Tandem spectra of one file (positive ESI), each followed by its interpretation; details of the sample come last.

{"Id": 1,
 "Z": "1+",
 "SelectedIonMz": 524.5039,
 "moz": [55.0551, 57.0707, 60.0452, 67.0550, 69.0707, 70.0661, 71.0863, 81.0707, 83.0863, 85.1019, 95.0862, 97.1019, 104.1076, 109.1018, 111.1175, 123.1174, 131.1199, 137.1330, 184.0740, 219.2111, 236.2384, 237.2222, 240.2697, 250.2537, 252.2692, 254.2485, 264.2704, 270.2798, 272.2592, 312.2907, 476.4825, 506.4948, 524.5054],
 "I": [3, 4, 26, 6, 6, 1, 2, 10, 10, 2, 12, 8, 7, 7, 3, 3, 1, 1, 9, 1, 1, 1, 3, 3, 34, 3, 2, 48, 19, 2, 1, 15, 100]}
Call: Likely the lipid Cer 33:0;O3 (C33H67NO4, [M+H-H2O]+). It comes off at 13.7 min.
Annotated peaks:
- 55.0551 = C4H7+
- 57.0707 = C4H9+
- 60.0452 = C2H6NO+
- 67.0550 = C5H7+
- 69.0707 = C5H9+
- 71.0863 = C5H11+
- 81.0707 = C6H9+
- 83.0863 = C6H11+
- 95.0862 = C7H11+
- 97.1019 = C7H13+
- 104.1076 = C5H14NO+
- 109.1018 = C8H13+
- 111.1175 = C8H15+
- 123.1174 = C9H15+
- 240.2697 = C16H34N+
- 250.2537 = C17H32N+
- 252.2692 = C17H34N+
- 254.2485 = C16H32NO+
- 270.2798 = C17H36NO+
- 272.2592 = C16H34NO2+
- 312.2907 = C19H38NO2+
- 506.4948 = C33H64NO2+ (H2O lost)
- 524.5054 = C33H66NO3+ (precursor)

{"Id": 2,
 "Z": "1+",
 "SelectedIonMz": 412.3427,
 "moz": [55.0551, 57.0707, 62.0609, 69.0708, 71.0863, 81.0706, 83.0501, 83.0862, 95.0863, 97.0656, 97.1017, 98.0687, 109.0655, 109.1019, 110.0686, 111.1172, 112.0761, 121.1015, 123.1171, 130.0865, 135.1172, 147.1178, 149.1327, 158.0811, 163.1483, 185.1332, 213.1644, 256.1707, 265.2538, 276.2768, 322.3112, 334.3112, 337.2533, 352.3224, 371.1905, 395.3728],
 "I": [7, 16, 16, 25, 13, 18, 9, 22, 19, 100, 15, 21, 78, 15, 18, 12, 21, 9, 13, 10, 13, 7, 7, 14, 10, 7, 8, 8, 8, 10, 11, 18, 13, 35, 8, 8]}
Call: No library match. Tentative formulas, best first: C24H46NO4+, score 0.61. Top candidate: [M+H]+ of C24H45NO4. Under C24H46NO4+: fragments: 352.3224 C22H42NO2+, 334.3112 C22H40NO+, 322.3112 C21H40NO+, 265.2538 C18H33O+, 213.1644 C16H21+, 185.1332 C14H17+, 163.1483 C12H19+, 158.0811 C7H12NO3+, 149.1327 C11H17+, 147.1178 C11H15+, 135.1172 C10H15+, 130.0865 C6H12NO2+, 123.1171 C9H15+, 121.1015 C9H13+, 112.0761 C6H10NO+, 111.1172 C8H15+, 109.1019 C8H13+, 109.0655 C7H9O+, 97.1017 C7H13+, 97.0656 C6H9O+, 95.0863 C7H11+, 83.0862 C6H11+, 83.0501 C5H7O+, 81.0706 C6H9+, 71.0863 C5H11+, 69.0708 C5H9+, 62.0609 C2H8NO+, 57.0707 C4H9+, 55.0551 C4H7+. Precursor loses C2H4O2 to 352.3224. It comes off at 13.7 min.

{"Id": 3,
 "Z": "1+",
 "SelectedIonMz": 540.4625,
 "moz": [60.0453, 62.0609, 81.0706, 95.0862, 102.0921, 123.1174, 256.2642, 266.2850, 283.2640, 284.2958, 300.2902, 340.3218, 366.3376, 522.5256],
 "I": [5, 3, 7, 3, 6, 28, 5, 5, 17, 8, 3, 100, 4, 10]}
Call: Tentative composition C32H62NO5+. It comes off at 13.7 min.
Annotated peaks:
- 81.0706 = C6H9+
- 123.1174 = C9H15+
- 256.2642 = C16H34NO+
- 266.2850 = C18H36N+
- 283.2640 = C18H35O2+
- 284.2958 = C18H38NO+
- 340.3218 = C21H42NO2+
- 366.3376 = C23H44NO2+

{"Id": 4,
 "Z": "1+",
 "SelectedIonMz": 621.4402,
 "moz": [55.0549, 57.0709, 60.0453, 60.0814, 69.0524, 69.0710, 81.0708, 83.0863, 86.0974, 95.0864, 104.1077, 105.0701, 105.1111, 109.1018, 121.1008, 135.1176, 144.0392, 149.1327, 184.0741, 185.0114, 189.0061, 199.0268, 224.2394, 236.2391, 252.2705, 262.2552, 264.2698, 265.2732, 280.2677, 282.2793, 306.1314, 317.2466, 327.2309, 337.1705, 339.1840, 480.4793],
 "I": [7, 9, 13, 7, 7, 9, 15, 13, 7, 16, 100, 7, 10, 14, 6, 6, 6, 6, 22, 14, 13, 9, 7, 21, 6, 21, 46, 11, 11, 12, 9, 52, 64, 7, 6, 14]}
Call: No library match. Formula: undetermined. Low-mass fragments fit 149.1327 C11H17+, 135.1176 C10H15+, 109.1018 C8H13+, 105.0701 C8H9+, 104.1077 C5H14NO+, 95.0864 C7H11+, 86.0974 C5H12N+, 83.0863 C6H11+, 60.0814 C3H10N+, 55.0549 C4H7+. Possible markers: 104.1077 (choline). It comes off at 13.7 min.

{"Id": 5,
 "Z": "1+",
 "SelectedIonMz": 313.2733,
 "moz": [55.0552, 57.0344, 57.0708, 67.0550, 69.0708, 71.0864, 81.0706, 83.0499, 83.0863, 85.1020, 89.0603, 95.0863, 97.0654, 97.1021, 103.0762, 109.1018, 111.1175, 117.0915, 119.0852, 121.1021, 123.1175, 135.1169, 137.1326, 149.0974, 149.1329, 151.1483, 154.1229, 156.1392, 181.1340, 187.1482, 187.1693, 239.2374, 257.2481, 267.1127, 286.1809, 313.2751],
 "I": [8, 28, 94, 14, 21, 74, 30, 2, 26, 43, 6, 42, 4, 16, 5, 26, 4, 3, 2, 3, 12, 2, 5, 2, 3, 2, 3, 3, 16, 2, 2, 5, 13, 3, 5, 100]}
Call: Likely the lipid MG 16:0 (C19H38O4, [M+H-H2O]+). It comes off at 13.7 min.
Annotated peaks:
- 55.0552 = C4H7+
- 57.0344 = C3H5O+
- 57.0708 = C4H9+
- 67.0550 = C5H7+
- 69.0708 = C5H9+
- 71.0864 = C5H11+
- 81.0706 = C6H9+
- 83.0863 = C6H11+
- 85.1020 = C6H13+
- 95.0863 = C7H11+
- 97.0654 = C6H9O+
- 97.1021 = C7H13+
- 103.0762 = C5H11O2+
- 109.1018 = C8H13+
- 111.1175 = C8H15+
- 123.1175 = C9H15+
- 137.1326 = C10H17+
- 239.2374 = C16H31O+ (C3H6O2 lost)
- 257.2481 = C16H33O2+ (C3H4O lost)
- 313.2751 = C19H37O3+ (precursor)

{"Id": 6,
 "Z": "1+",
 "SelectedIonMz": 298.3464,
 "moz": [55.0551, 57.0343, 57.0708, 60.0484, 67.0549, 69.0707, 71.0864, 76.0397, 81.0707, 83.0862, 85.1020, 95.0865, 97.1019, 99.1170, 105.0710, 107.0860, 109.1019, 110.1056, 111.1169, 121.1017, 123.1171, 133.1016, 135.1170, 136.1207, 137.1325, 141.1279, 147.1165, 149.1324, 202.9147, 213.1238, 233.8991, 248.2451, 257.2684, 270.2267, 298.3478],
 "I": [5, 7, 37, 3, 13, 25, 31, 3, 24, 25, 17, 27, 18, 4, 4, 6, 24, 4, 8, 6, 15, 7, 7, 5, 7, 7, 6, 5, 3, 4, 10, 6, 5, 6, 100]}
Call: Composition C20H44N+; not identified further. It comes off at 13.7 min.

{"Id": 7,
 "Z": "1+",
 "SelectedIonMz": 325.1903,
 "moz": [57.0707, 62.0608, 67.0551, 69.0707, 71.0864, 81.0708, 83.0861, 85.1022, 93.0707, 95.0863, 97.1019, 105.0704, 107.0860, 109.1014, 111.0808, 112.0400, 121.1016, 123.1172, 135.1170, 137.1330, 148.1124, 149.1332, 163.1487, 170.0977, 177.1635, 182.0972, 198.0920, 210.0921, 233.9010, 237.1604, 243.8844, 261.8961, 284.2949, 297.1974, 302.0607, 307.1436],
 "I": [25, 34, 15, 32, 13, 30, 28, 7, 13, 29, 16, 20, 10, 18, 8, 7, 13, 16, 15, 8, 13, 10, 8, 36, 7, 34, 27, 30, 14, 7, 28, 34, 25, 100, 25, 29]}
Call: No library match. Tentative formulas, best first: C20H25N2O2+, score 0.27. Precursor loses CO to 297.1974. Low-mass fragments fit 170.0977 C12H12N+, 163.1487 C12H19+, 149.1332 C11H17+, 148.1124 C10H14N+, 137.1330 C10H17+, 135.1170 C10H15+, 123.1172 C9H15+, 121.1016 C9H13+, 112.0400 C5H6NO2+, 111.0808 C7H11O+, 109.1014 C8H13+, 107.0860 C8H11+, 105.0704 C8H9+, 97.1019 C7H13+, 95.0863 C7H11+, 93.0707 C7H9+, 83.0861 C6H11+, 71.0864 C5H11+, 69.0707 C5H9+, 67.0551 C5H7+, 62.0608 C2H8NO+, 57.0707 C4H9+. It comes off at 13.7 min.

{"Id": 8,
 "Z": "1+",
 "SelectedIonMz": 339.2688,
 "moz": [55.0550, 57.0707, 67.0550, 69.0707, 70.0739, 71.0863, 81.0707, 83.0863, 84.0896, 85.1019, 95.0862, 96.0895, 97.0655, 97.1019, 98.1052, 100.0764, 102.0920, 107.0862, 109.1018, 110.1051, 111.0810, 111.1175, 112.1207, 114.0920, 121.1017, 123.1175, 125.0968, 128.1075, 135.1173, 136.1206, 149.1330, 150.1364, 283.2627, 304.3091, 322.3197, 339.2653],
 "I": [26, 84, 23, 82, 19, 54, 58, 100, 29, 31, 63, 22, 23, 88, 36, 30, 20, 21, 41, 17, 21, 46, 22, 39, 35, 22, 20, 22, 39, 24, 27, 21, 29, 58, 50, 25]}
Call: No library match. Formula: undetermined. Low-mass fragments fit 149.1330 C11H17+, 135.1173 C10H15+, 128.1075 C7H14NO+, 125.0968 C8H13O+, 123.1175 C9H15+, 121.1017 C9H13+, 114.0920 C6H12NO+, 111.1175 C8H15+, 111.0810 C7H11O+, 109.1018 C8H13+, 107.0862 C8H11+, 102.0920 C5H12NO+, 100.0764 C5H10NO+, 97.1019 C7H13+, 97.0655 C6H9O+, 95.0862 C7H11+, 85.1019 C6H13+, 83.0863 C6H11+, 81.0707 C6H9+, 71.0863 C5H11+, 69.0707 C5H9+, 67.0550 C5H7+. It comes off at 13.7 min.

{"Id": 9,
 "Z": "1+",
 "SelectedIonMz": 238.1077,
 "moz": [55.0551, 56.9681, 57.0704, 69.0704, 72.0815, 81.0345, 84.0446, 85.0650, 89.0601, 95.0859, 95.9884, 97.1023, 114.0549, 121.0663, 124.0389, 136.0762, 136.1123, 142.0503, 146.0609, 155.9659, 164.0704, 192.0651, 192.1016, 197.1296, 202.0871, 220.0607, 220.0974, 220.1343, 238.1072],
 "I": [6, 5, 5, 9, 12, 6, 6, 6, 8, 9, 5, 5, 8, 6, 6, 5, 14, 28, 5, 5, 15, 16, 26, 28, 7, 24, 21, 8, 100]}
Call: Tentative composition C12H16NO4+. It comes off at 13.7 min.
Annotated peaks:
- 55.0551 = C4H7+
- 57.0704 = C4H9+
- 69.0704 = C5H9+
- 72.0815 = C4H10N+
- 81.0345 = C5H5O+
- 84.0446 = C4H6NO+
- 85.0650 = C5H9O+
- 89.0601 = C4H9O2+
- 95.0859 = C7H11+
- 97.1023 = C7H13+
- 114.0549 = C5H8NO2+
- 121.0663 = C8H9O+
- 124.0389 = C6H6NO2+
- 136.0762 = C8H10NO+
- 136.1123 = C9H14N+
- 142.0503 = C6H8NO3+ (C6H8O lost)
- 146.0609 = C9H8NO+ (C3H8O3 lost)
- 164.0704 = C9H10NO2+ (C3H6O2 lost)
- 202.0871 = C12H12NO2+ (2 H2O lost)
- 220.0974 = C12H14NO3+ (H2O lost)
- 238.1072 = C12H16NO4+ (precursor)

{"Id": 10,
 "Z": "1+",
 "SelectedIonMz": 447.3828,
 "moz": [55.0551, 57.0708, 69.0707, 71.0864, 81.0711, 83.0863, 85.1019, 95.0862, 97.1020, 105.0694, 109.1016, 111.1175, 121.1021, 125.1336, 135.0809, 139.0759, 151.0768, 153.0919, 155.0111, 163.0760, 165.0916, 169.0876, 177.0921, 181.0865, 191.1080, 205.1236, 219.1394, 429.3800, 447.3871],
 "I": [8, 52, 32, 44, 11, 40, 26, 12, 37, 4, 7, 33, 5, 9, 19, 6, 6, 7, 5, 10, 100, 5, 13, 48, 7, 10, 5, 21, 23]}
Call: Tentative composition C29H51O3+. A better scan would help confirm this. It comes off at 13.8 min.
Annotated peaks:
- 55.0551 = C4H7+
- 57.0708 = C4H9+
- 69.0707 = C5H9+
- 71.0864 = C5H11+
- 81.0711 = C6H9+
- 83.0863 = C6H11+
- 85.1019 = C6H13+
- 95.0862 = C7H11+
- 97.1020 = C7H13+
- 109.1016 = C8H13+
- 111.1175 = C8H15+
- 121.1021 = C9H13+
- 125.1336 = C9H17+
- 135.0809 = C9H11O+
- 139.0759 = C8H11O2+
- 151.0768 = C9H11O2+
- 153.0919 = C9H13O2+
- 163.0760 = C10H11O2+
- 165.0916 = C10H13O2+
- 169.0876 = C9H13O3+
- 177.0921 = C11H13O2+
- 181.0865 = C10H13O3+
- 191.1080 = C12H15O2+
- 205.1236 = C13H17O2+
- 219.1394 = C14H19O2+
- 447.3871 = C29H51O3+ (precursor)
Ranked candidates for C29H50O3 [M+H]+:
- Tocopherylquinone, CC1=C(C)C(=O)C(CCC(C)(O)CCCC(C)CCCC(C)CCCC(C)C)=C(C)C1=O 29%
- Cc1c(O)c(C)c2c(c1CO)OC(C)(CCCC(C)CCCC(C)CCCC(C)C)CC2 13%
- CC1=C(C)C2(O)OC(C)(CCCC(C)CCCC(C)CCCC(C)C)CCC2=C(C)C1=O 8%
- CC1=C(C)C2=C(CCC(C)(CCCC(C)CCCC(C)CCCC(C)C)O2)C(C)(O)C1=O 6%
- Cc1c(C)c2c(c(C)c1OO)CCC(C)(CCCC(C)CCCC(C)CCCC(C)C)O2 5%
- not listed 39%

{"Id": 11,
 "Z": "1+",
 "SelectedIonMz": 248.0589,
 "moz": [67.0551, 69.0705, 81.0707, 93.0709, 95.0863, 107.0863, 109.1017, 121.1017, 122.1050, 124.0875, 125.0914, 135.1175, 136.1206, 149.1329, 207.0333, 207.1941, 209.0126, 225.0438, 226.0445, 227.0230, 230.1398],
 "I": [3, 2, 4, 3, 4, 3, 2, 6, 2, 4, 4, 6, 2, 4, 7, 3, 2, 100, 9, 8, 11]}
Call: Reads as siloxane background ion. It comes off at 13.8 min.

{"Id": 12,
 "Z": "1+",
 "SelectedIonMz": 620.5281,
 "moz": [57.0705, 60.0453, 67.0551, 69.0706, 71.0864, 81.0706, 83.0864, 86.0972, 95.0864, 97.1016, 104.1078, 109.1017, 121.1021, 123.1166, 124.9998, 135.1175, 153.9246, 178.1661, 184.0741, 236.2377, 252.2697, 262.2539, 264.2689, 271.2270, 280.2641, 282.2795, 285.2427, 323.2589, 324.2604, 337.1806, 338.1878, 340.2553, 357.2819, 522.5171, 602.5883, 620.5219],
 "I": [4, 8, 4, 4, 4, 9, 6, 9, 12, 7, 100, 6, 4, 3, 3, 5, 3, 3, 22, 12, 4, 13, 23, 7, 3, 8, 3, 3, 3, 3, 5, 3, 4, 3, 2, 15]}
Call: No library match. Formula: undetermined. Low-mass fragments fit 109.1017 C8H13+, 104.1078 C5H14NO+, 97.1016 C7H13+, 95.0864 C7H11+, 86.0972 C5H12N+, 83.0864 C6H11+, 81.0706 C6H9+. Possible markers: 104.1078 (choline). It comes off at 13.8 min.

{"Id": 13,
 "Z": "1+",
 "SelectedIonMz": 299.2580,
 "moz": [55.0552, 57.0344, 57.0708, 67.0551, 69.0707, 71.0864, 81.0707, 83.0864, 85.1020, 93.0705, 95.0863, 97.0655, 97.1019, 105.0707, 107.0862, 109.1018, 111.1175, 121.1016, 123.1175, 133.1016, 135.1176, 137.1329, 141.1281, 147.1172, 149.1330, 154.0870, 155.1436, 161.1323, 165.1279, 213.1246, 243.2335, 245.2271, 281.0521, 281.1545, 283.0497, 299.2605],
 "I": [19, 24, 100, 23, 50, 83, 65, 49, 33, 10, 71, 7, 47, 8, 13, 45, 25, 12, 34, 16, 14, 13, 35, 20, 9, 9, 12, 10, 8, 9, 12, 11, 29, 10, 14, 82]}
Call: C18H35O3+; most likely C18H34O3 as [M+H]+. No structure assigned. It comes off at 13.8 min.
Annotated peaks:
- 55.0552 = C4H7+
- 57.0344 = C3H5O+
- 57.0708 = C4H9+
- 67.0551 = C5H7+
- 69.0707 = C5H9+
- 71.0864 = C5H11+
- 81.0707 = C6H9+
- 83.0864 = C6H11+
- 85.1020 = C6H13+
- 93.0705 = C7H9+
- 95.0863 = C7H11+
- 97.0655 = C6H9O+
- 97.1019 = C7H13+
- 105.0707 = C8H9+
- 107.0862 = C8H11+
- 109.1018 = C8H13+
- 111.1175 = C8H15+
- 121.1016 = C9H13+
- 123.1175 = C9H15+
- 133.1016 = C10H13+
- 135.1176 = C10H15+
- 137.1329 = C10H17+
- 141.1281 = C9H17O+
- 147.1172 = C11H15+
- 149.1330 = C11H17+
- 155.1436 = C10H19O+
- 161.1323 = C12H17+
- 243.2335 = C15H31O2+ (C3H4O lost)
- 245.2271 = C18H29+ (3 H2O lost)
- 299.2605 = C18H35O3+ (precursor)
Ranked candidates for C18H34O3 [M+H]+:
- 9-Oxooctadecanoic acid, CCCCCCCCCC(=O)CCCCCCCC(=O)O 46%
- 10-Oxooctadecanoic acid, CCCCCCCCC(=O)CCCCCCCCC(=O)O 5%
- FA 18:1+1O, CCCCCCCCC1OC1CCCCCCCC(=O)O 4%
- not listed 45%

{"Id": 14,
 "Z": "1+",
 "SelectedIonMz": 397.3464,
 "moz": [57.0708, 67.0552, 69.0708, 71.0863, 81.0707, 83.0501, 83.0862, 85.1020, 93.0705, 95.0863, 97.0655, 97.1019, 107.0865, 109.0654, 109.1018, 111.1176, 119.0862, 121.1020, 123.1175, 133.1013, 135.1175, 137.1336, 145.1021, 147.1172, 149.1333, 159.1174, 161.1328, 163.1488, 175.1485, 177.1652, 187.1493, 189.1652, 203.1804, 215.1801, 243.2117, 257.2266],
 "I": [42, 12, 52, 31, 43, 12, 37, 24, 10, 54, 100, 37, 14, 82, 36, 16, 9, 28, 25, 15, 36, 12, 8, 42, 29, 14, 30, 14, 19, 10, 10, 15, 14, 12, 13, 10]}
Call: C28H45O+; most likely C28H44O as [M+H]+. No structure assigned. Class: Steroids and steroid derivatives. It comes off at 13.8 min.
Annotated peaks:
- 57.0708 = C4H9+
- 67.0552 = C5H7+
- 69.0708 = C5H9+
- 71.0863 = C5H11+
- 81.0707 = C6H9+
- 83.0501 = C5H7O+
- 83.0862 = C6H11+
- 85.1020 = C6H13+
- 93.0705 = C7H9+
- 95.0863 = C7H11+
- 97.0655 = C6H9O+
- 97.1019 = C7H13+
- 107.0865 = C8H11+
- 109.0654 = C7H9O+
- 109.1018 = C8H13+
- 111.1176 = C8H15+
- 119.0862 = C9H11+
- 121.1020 = C9H13+
- 123.1175 = C9H15+
- 133.1013 = C10H13+
- 135.1175 = C10H15+
- 137.1336 = C10H17+
- 145.1021 = C11H13+
- 147.1172 = C11H15+
- 149.1333 = C11H17+
- 159.1174 = C12H15+
- 161.1328 = C12H17+
- 163.1488 = C12H19+
- 175.1485 = C13H19+
- 177.1652 = C13H21+
- 187.1493 = C14H19+
- 189.1652 = C14H21+
- 203.1804 = C15H23+
- 215.1801 = C16H23+
- 243.2117 = C18H27+
Ranked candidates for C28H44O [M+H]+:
- Ergosta-4,24(28)-dien-3-one, C=C(CCC(C)C1CCC2C3CCC4=CC(=O)CCC4(C)C3CCC12C)C(C)C 30%
- CCC(C=CCC1CCC2C3CCC4=CC(=O)CCC4(C)C3CCC12C)C(C)C 4%
- not listed 66%

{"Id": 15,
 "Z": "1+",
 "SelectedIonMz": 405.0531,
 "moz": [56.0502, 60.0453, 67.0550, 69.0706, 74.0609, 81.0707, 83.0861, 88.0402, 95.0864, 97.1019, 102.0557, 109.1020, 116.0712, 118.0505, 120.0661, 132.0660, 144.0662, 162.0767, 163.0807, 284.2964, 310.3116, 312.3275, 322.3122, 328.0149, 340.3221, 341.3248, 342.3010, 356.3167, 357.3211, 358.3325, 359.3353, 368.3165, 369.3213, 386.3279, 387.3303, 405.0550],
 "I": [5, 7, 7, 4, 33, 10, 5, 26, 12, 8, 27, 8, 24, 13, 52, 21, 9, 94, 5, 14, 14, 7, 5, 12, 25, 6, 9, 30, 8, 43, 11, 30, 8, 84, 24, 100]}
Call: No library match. Formula: undetermined. Low-mass fragments fit 162.0767 C6H12NO4+, 144.0662 C6H10NO3+, 132.0660 C5H10NO3+, 120.0661 C4H10NO3+, 118.0505 C4H8NO3+, 116.0712 C5H10NO2+, 109.1020 C8H13+, 102.0557 C4H8NO2+, 97.1019 C7H13+, 95.0864 C7H11+, 88.0402 C3H6NO2+, 83.0861 C6H11+, 81.0707 C6H9+, 74.0609 C3H8NO+, 67.0550 C5H7+, 56.0502 C3H6N+. It comes off at 13.8 min.

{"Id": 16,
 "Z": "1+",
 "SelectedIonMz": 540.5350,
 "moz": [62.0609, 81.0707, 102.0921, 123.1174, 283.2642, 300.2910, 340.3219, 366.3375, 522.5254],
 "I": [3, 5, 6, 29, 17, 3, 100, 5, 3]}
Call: A weak lead: Cer 34:0;O2, C34H69NO3, [M+H]+. It comes off at 13.8 min.
Annotated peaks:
- 81.0707 = C6H9+
- 102.0921 = C5H12NO+
- 123.1174 = C9H15+
- 283.2642 = C18H35O2+
- 340.3219 = C21H42NO2+

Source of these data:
Source given for the study: cereal vinegar sediment (food)
MS platform: Q Exactive HF-X
Study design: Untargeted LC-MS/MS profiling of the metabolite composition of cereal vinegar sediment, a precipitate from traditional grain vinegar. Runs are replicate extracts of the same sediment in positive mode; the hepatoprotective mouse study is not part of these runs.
Method: positive mode, HSS T3, Q Exactive HF-X
Material: cereal vinegar sediment
Extract: 80% methanol
Dataset: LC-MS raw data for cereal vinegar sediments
Tags: cereal vinegar sediment, LC-MS
